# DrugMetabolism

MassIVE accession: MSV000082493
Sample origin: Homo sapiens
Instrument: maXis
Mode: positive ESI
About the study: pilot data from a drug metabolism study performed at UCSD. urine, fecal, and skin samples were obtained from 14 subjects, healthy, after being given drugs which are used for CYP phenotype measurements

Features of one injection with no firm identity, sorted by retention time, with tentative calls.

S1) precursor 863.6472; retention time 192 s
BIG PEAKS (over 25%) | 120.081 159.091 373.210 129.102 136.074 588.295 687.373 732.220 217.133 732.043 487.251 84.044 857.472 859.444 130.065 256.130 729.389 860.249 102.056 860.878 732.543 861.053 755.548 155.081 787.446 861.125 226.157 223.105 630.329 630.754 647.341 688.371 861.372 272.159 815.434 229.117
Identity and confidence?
Small ions: 120.081 C8H10N+, 102.056 C4H8NO2+. Commonly read as 120.081 (phenylalanine immonium), though other structures fit. Formula: undetermined. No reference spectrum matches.

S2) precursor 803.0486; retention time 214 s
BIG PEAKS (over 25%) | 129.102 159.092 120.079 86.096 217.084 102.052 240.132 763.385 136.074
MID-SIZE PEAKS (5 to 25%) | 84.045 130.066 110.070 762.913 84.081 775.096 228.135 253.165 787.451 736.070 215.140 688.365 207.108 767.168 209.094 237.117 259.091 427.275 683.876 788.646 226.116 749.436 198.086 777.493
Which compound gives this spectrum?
Small ions: 86.096 C5H12N+, 84.081 C5H10N+, 84.045 C4H6NO+. Commonly read as 86.096 (leucine or isoleucine immonium), 84.081 (lysine or pipecolate immonium), 84.045 (glutamate or glutamine fragment), though other structures fit. Formula: undetermined. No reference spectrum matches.

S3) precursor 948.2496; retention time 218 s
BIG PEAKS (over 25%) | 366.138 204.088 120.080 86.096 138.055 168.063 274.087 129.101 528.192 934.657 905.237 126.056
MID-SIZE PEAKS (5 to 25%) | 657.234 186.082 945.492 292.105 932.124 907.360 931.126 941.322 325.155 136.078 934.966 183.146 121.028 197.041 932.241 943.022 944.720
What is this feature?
Mass differences fit HNCO to 905.237. Small ions: 126.056 C6H8NO2+, 86.096 C5H12N+. Commonly read as 86.096 (leucine or isoleucine immonium), though other structures fit. Formula: undetermined. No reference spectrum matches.
